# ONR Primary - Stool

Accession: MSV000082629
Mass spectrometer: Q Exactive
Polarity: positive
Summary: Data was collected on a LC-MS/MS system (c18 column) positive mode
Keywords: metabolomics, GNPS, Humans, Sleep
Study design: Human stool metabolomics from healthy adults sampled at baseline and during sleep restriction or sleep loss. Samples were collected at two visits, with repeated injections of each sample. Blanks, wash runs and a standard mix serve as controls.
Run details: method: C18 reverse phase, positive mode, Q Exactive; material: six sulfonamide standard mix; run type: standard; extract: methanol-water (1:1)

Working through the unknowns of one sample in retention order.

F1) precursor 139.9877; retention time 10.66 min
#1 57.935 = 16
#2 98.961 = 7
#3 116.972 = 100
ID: Reads as inorganic or metal-containing ion. (p = 0.80)

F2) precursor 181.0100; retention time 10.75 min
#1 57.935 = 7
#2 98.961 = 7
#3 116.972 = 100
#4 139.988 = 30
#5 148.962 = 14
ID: Reads as inorganic or metal-containing ion. (p = 0.80)

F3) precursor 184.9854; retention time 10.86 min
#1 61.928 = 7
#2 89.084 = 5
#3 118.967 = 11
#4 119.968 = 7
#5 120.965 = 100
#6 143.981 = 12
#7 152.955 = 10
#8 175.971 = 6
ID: Reads as inorganic or metal-containing ion. (p = 0.80)

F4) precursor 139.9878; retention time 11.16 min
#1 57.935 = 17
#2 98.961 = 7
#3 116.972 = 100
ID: Reads as inorganic or metal-containing ion. (p = 0.80)

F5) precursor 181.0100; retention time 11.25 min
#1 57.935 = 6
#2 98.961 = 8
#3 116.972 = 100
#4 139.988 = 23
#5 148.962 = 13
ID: Reads as inorganic or metal-containing ion. (p = 0.80)

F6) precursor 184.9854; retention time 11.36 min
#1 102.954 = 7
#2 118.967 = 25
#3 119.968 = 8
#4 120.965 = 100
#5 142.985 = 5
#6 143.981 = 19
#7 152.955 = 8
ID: Reads as inorganic or metal-containing ion. (p = 0.80)

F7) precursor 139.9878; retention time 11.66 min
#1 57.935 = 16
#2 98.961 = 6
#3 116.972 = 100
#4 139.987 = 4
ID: Reads as inorganic or metal-containing ion. (p = 0.80)

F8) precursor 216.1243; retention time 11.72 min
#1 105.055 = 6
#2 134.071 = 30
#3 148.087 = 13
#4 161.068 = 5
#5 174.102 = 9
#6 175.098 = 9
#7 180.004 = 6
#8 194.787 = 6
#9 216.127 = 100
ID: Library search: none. No confident formula.

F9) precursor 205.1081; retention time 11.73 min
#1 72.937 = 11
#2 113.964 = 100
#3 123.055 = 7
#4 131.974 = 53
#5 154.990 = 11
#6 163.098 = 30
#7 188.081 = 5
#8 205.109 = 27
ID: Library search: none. No confident formula. Losses from the precursor: C2H2O to 163.098.

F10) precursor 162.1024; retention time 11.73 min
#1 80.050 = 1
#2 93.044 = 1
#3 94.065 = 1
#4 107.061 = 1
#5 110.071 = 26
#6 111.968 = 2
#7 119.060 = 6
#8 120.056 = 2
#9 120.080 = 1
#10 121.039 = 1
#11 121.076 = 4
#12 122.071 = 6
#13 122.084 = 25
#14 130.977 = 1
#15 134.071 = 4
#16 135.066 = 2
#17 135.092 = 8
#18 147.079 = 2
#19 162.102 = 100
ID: C9H12N3+; most likely C9H11N3 as [M+H]+. No structure assigned. (p = 0.79).
Annotated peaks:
- 80.050 C5H6N+ (C4H6N2 lost)
- 93.044 C5H5N2+ (C4H7N lost)
- 94.065 C6H8N+ (C3H4N2 lost)
- 107.061 C6H7N2+ (C3H5N lost)
- 110.071 C5H8N3+ (C4H4 lost)
- 119.060 C7H7N2+ (C2H5N lost)
- 120.056 C6H6N3+ (C3H6 lost)
- 120.080 C8H10N+ (CH2N2 lost)
- 121.076 C7H9N2+ (C2H3N lost)
- 122.071 C6H8N3+ (C3H4 lost)
- 122.084 C7H10N2+•
- 134.071 C7H8N3+ (C2H4 lost)
- 135.092 C8H11N2+ (HCN lost)
- 162.102 C9H12N3+ (precursor)

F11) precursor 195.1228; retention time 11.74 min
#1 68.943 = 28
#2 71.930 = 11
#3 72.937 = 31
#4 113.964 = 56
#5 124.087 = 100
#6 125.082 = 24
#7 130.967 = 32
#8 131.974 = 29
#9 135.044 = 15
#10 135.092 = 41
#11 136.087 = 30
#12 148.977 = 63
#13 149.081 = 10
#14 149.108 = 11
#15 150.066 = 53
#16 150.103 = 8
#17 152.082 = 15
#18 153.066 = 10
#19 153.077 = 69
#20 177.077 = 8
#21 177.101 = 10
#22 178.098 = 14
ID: Tentative composition C9H15N4O+. A better scan would help confirm this. (p = 0.58).
Annotated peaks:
- 124.087 C6H10N3+ (C3H5NO lost)
- 125.082 C5H9N4+ (C4H6O lost)
- 135.092 C8H11N2+ (CH4N2O lost)
- 136.087 C7H10N3+ (C2H5NO lost)
- 149.081 C7H9N4+ (C2H6O lost)
- 150.066 C7H8N3O+ (C2H7N lost)
- 150.103 C8H12N3+ (CH3NO lost)
- 152.082 C7H10N3O+ (C2H5N lost)
- 153.077 C6H9N4O+ (C3H6 lost)
- 178.098 C9H12N3O+ (NH3 lost)

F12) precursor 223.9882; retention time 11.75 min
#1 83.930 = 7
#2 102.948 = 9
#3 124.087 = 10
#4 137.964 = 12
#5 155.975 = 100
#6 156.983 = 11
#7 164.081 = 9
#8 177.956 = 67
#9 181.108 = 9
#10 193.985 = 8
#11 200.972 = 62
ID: Reads as inorganic or metal-containing ion. (p = 0.80)

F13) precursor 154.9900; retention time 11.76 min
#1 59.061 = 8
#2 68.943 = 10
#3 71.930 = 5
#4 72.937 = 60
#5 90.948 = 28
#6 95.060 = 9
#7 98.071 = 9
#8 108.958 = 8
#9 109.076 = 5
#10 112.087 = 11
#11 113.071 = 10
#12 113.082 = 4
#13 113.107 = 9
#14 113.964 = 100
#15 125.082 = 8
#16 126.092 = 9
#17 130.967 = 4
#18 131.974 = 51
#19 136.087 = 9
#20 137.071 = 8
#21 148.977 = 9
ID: Reads as iron adduct ion (FeC4H7N2O+). (p = 0.94)

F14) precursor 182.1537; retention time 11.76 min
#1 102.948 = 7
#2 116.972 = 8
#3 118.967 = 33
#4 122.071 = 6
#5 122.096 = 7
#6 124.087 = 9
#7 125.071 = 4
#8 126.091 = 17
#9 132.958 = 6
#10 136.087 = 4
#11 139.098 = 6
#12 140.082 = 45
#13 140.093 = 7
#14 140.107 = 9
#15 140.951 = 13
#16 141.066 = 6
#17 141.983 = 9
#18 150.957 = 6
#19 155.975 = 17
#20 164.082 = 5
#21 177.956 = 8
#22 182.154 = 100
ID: Tentative composition C11H20NO+. This spectrum alone may not be enough to confirm it.

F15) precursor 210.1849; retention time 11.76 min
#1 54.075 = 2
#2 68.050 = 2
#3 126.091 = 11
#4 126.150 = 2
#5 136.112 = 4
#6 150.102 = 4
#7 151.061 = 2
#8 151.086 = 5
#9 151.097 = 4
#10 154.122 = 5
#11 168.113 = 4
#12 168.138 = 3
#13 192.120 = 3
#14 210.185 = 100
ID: Tentative composition C13H24NO+.
